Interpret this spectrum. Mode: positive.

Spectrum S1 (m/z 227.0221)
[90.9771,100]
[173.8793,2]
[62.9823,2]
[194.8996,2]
Likely inorganic or metal-containing ion. It comes off at 0.1 min.

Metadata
Mass spectrometer: Q Exactive HF
Preparation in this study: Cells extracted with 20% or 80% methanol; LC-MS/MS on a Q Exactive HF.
Run type: medium control
Extract: 20% methanol
Medium: LB
Dataset: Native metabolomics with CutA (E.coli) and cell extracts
